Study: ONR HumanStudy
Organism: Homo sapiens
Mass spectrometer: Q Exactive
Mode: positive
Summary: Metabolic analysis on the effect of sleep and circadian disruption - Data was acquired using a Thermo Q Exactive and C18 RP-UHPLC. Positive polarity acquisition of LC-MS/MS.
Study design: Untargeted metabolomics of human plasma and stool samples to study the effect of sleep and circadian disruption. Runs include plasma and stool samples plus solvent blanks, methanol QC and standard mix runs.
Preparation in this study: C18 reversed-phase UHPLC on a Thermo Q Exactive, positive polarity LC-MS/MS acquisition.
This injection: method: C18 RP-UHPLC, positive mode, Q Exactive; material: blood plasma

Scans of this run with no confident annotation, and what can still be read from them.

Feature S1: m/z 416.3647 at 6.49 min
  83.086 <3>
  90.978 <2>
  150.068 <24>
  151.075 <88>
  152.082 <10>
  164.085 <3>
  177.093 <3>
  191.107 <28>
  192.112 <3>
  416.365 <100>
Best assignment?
Tentative formulas, best first: C24H51NO2P+ (score 0.09, explains 81%). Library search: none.

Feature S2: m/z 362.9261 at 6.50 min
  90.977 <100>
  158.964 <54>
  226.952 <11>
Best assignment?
Likely salt cluster ion: C5H5O10Na6+. Confidence 0.94.

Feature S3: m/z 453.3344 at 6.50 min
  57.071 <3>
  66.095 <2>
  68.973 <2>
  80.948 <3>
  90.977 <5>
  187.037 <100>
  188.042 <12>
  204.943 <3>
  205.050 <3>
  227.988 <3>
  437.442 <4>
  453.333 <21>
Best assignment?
Best ion formula, uncertain: C28H46NaO3+. Confidence 0.58.
Peak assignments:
  187.037 C9H8NaO3+
  453.333 precursor
Possible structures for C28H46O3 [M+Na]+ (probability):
  Cc1c(O)cc2c(c1C=O)OC(C)(CCCC(C)CCCC(C)CCCC(C)C)CC2, p=0.11
  Cc1cc(O)c(C=O)c2c1OC(C)(CCCC(C)CCCC(C)CCCC(C)C)CC2, p=0.10
  CC(=O)c1c(O)ccc2c1OC(C)(CCCC(C)CCCC(C)CCCC(C)C)CC2, p=0.06
  CC(=O)c1cc2c(cc1O)OC(C)(CCCC(C)CCCC(C)CCCC(C)C)CC2, p=0.04
  not listed, p=0.69

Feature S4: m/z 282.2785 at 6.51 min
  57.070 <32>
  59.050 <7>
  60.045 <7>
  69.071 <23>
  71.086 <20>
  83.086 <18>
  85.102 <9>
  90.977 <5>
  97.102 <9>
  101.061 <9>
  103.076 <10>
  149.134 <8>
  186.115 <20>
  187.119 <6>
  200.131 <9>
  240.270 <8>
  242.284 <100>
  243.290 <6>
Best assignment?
Tentative formulas, best first: C18H36NO+ (score 0.62, explains 60%). The first would be C18H35NO as [M+H]+. Under C18H36NO+: peaks explained: 97.102 C7H13+, 85.102 C6H13+, 83.086 C6H11+, 71.086 C5H11+, 69.071 C5H9+, 60.045 C2H6NO+, 59.050 C3H7O+, 57.070 C4H9+. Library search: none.

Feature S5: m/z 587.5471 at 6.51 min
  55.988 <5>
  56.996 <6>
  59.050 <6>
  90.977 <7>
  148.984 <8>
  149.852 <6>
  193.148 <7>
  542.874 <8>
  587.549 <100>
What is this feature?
Ion formula C36H72N2NaO2+; adduct and structure open. This ion alone may not settle the call.

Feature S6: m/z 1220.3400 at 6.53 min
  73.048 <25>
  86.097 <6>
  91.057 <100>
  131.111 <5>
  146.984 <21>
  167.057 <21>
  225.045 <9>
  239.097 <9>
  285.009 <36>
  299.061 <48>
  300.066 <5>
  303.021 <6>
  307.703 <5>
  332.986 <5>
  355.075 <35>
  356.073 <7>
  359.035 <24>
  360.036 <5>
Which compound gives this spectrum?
Reads as siloxane background ion. Confidence 0.95.

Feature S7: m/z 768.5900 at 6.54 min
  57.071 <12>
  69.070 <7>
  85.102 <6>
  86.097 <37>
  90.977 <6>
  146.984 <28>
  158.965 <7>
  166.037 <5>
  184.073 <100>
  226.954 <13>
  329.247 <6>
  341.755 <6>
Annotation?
Likely the lipid PC O-36:4 (C44H82NO7P, [M+H]+). Confidence 0.77.
Peak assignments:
  57.071 C4H9+
  69.070 C5H9+
  85.102 C6H13+
  86.097 C5H12N+
  146.984 C4H4O4P+
  184.073 C5H15NO4P+
  329.247 C22H33O2+

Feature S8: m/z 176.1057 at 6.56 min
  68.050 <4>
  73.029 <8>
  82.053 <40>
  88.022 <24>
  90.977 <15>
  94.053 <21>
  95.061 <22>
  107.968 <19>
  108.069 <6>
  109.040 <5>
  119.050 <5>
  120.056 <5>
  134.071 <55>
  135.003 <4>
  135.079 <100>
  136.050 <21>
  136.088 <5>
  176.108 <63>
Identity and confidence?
No formula scored well. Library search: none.

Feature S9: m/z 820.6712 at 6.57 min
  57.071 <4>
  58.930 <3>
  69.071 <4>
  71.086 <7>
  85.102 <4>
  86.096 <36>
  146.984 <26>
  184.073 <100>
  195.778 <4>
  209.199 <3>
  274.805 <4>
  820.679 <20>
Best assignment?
By mass alone: 86.096 C5H12N+, 71.086 C5H11+. No formula scored well. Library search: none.

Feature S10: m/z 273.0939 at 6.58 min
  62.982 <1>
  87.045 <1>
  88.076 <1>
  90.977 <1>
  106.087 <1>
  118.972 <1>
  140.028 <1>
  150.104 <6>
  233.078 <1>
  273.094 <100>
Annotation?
By mass alone: 87.045 C4H7O2+. No formula scored well. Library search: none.

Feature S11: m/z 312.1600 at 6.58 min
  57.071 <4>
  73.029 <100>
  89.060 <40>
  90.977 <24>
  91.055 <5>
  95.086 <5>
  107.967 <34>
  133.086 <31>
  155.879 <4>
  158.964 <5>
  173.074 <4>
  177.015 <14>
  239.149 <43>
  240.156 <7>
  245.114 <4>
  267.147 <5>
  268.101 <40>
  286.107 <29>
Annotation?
By mass alone: 133.086 C6H13O3+, 89.060 C4H9O2+, 73.029 C3H5O2+. Commonly read as 133.086 (polyethylene glycol unit), 89.060 (polyethylene glycol unit), though other structures fit. No formula scored well. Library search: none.

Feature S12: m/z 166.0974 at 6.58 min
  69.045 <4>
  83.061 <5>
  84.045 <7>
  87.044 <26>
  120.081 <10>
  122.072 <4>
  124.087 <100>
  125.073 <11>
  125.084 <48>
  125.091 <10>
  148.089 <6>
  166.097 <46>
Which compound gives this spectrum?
C8H12N3O+; most likely C8H11N3O as [M+H]+. No structure assigned. Confidence 0.87.
Peak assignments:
  69.045 C3H5N2+ (C5H7NO lost)
  83.061 C4H7N2+ (C4H5NO lost)
  84.045 C4H6NO+ (C4H6N2 lost)
  122.072 C6H8N3+ (C2H4O lost)
  124.087 C6H10N3+ (C2H2O lost)
  166.097 precursor
Possible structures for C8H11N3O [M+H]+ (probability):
  N-(2,5-dimethylpyrimidin-4-yl)acetamide, CC(=O)Nc1nc(C)ncc1C (in silico), p=0.09
  CC(=O)Nc1cnc(C)nc1C (in silico), p=0.04
  CC(=O)Nc1nc(C)cnc1C (in silico), p=0.04
  not listed, p=0.83

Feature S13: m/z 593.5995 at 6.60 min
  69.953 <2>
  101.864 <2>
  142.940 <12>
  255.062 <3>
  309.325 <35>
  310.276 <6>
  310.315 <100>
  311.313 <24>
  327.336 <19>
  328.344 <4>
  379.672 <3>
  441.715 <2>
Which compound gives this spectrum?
Ion formula C38H77N2O2+; adduct and structure open. This scan alone may not settle the call. Some main peaks are unassigned, so the spectrum may be mixed.

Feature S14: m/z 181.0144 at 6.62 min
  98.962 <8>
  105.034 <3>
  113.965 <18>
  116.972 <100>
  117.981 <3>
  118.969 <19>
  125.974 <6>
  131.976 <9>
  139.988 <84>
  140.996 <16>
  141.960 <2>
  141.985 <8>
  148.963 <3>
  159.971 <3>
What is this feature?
Reads as inorganic or metal-containing ion. Confidence 0.80.

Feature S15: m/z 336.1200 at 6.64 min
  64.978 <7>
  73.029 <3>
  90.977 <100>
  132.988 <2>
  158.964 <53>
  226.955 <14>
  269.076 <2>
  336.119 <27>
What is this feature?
Ion formula C18H19NNaO4+; adduct and structure open. This ion alone may not settle the call. Some main peaks are unassigned, so the spectrum may be mixed.
